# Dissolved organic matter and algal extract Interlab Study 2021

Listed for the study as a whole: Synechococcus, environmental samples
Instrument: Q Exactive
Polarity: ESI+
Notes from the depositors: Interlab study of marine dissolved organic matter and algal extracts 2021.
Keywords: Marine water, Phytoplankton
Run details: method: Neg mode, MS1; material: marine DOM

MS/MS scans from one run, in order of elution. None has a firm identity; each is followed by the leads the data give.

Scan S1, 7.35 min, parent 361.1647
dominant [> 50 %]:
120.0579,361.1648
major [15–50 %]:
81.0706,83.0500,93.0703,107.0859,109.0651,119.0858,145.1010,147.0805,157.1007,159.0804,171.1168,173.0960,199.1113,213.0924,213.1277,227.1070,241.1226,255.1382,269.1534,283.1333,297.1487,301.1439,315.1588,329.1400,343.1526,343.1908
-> Ion C20H25O6+, likely [M+H]+ of C20H24O6; structure open. Confidence 0.87.
Peaks:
  81.0706 C6H9+
  83.0500 C5H7O+
  93.0703 C7H9+
  107.0859 C8H11+
  109.0651 C7H9O+
  119.0858 C9H11+
  120.0579 C8H8O+•
  145.1010 C11H13+
  147.0805 C10H11O+
  157.1007 C12H13+
  159.0804 C11H11O+
  171.1168 C13H15+
  173.0960 C12H13O+
  213.0924 C14H13O2+
  213.1277 C15H17O+
  227.1070 C15H15O2+
  241.1226 C16H17O2+
  255.1382 C17H19O2+
  283.1333 C18H19O3+ loss of C2H6O3
  297.1487 C19H21O3+ loss of CH2O2 + H2O
  301.1439 C18H21O4+ loss of C2H4O2
  329.1400 C19H21O5+ loss of CH4O
  361.1648 C20H25O6+ precursor

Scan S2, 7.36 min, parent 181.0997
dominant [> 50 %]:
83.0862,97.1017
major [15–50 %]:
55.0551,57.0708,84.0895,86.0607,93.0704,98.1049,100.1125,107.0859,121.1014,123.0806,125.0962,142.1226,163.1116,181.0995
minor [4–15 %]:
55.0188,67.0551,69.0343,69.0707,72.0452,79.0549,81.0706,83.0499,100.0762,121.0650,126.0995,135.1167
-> Fragments with one fitting formula: 107.0859 C8H11+, 100.1125 C6H14N+, 93.0704 C7H9+, 86.0607 C4H8NO+, 83.0862 C6H11+, 83.0499 C5H7O+, 81.0706 C6H9+, 79.0549 C6H7+, 72.0452 C3H6NO+.

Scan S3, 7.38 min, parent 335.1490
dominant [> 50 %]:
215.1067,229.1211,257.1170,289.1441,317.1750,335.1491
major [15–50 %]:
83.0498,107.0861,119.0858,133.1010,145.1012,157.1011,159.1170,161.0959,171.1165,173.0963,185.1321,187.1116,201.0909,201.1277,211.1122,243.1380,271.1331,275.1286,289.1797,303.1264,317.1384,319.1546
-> Ion formula C18H23O6+; adduct and structure open. Confidence 1.00.
Peaks:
  83.0498 C5H7O+
  107.0861 C8H11+
  119.0858 C9H11+
  145.1012 C11H13+
  157.1011 C12H13+
  159.1170 C12H15+
  161.0959 C11H13O+
  171.1165 C13H15+
  173.0963 C12H13O+
  185.1321 C14H17+
  187.1116 C13H15O+
  201.0909 C13H13O2+
  201.1277 C14H17O+
  211.1122 C15H15O+
  215.1067 C14H15O2+
  243.1380 C16H19O2+ loss of C2H4O4
  271.1331 C17H19O3+ loss of CH2O2 + H2O
  275.1286 C16H19O4+ loss of C2H4O2
  289.1441 C17H21O4+ loss of CH2O2
  317.1384 C18H21O5+ loss of H2O
  335.1491 C18H23O6+ precursor

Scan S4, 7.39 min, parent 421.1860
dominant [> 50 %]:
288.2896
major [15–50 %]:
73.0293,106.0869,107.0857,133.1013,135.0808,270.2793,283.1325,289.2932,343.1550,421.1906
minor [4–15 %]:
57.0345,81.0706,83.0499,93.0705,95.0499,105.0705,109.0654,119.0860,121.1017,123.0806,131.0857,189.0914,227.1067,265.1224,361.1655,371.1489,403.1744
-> Ion C22H29O8+, likely [M+H]+ of C22H28O8; structure open. Confidence 0.92.
Peaks:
  57.0345 C3H5O+
  73.0293 C3H5O2+
  81.0706 C6H9+
  83.0499 C5H7O+
  93.0705 C7H9+
  95.0499 C6H7O+
  105.0705 C8H9+
  107.0857 C8H11+
  109.0654 C7H9O+
  119.0860 C9H11+
  131.0857 C10H11+
  135.0808 C9H11O+
  189.0914 C12H13O2+
  227.1067 C15H15O2+
  343.1550 C20H23O5+ loss of C2H6O3
  361.1655 C20H25O6+ loss of C2H4O2
  371.1489 C21H23O6+ loss of CH6O2
  421.1906 C22H29O8+ precursor

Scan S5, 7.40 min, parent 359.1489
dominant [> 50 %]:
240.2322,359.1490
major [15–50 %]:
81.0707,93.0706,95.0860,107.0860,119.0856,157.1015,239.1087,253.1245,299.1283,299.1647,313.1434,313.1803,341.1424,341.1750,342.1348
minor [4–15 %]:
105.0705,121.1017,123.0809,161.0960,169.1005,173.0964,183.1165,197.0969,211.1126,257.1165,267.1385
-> Ion formula C20H23O6+; adduct and structure open. Confidence 0.96.
Peaks:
  81.0707 C6H9+
  93.0706 C7H9+
  95.0860 C7H11+
  105.0705 C8H9+
  107.0860 C8H11+
  119.0856 C9H11+
  157.1015 C12H13+
  161.0960 C11H13O+
  173.0964 C12H13O+
  183.1165 C14H15+
  197.0969 C14H13O+
  211.1126 C15H15O+
  267.1385 C18H19O2+ loss of C2H4O4
  299.1283 C18H19O4+ loss of C2H4O2
  313.1434 C19H21O4+ loss of CH2O2
  359.1490 C20H23O6+ precursor

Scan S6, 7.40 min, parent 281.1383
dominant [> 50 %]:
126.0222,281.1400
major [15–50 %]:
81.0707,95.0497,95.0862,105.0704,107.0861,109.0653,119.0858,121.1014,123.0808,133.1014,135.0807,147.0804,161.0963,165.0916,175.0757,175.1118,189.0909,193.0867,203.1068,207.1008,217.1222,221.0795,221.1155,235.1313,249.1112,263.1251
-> Ion formula C15H21O5+; adduct and structure open. Confidence 1.00.
Peaks:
  81.0707 C6H9+
  95.0497 C6H7O+
  95.0862 C7H11+
  105.0704 C8H9+
  107.0861 C8H11+
  109.0653 C7H9O+
  119.0858 C9H11+
  135.0807 C9H11O+
  147.0804 C10H11O+
  161.0963 C11H13O+
  165.0916 C10H13O2+
  175.0757 C11H11O2+
  175.1118 C12H15O+
  189.0909 C12H13O2+ loss of C3H8O3
  193.0867 C11H13O3+ loss of C4H8O2
  203.1068 C13H15O2+ loss of C2H6O3
  217.1222 C14H17O2+ loss of CH2O2 + H2O
  281.1400 C15H21O5+ precursor

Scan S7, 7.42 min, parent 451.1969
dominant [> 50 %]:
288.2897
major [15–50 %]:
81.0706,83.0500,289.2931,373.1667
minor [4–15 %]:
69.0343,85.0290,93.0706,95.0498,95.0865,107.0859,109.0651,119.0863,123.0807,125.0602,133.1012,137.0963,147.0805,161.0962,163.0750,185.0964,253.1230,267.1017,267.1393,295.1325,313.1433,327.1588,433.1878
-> Ion C23H31O9+, likely [M+H]+ of C23H30O9; structure open. Confidence 0.85.
Peaks:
  69.0343 C4H5O+
  81.0706 C6H9+
  83.0500 C5H7O+
  85.0290 C4H5O2+
  93.0706 C7H9+
  95.0498 C6H7O+
  95.0865 C7H11+
  107.0859 C8H11+
  109.0651 C7H9O+
  119.0863 C9H11+
  125.0602 C7H9O2+
  137.0963 C9H13O+
  147.0805 C10H11O+
  161.0962 C11H13O+
  163.0750 C10H11O2+
  185.0964 C13H13O+
  253.1230 C17H17O2+
  267.1393 C18H19O2+
  313.1433 C19H21O4+
  373.1667 C21H25O6+ loss of C2H6O3
  433.1878 C23H29O8+ loss of H2O

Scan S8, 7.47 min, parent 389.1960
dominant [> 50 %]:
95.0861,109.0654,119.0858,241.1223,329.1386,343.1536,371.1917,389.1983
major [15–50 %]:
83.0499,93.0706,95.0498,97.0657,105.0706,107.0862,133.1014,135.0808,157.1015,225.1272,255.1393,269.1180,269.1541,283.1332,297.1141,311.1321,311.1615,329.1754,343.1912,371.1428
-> Ion C22H29O6+, likely [M+H]+ of C22H28O6; structure open. Confidence 0.78.
Peaks:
  83.0499 C5H7O+
  93.0706 C7H9+
  95.0498 C6H7O+
  95.0861 C7H11+
  97.0657 C6H9O+
  105.0706 C8H9+
  107.0862 C8H11+
  109.0654 C7H9O+
  119.0858 C9H11+
  135.0808 C9H11O+
  157.1015 C12H13+
  225.1272 C16H17O+
  241.1223 C16H17O2+
  255.1393 C17H19O2+
  269.1180 C17H17O3+
  269.1541 C18H21O2+
  283.1332 C18H19O3+
  329.1386 C19H21O5+ loss of C3H8O
  329.1754 C20H25O4+ loss of C2H4O2
  343.1912 C21H27O4+ loss of CH2O2
  389.1983 C22H29O6+ precursor
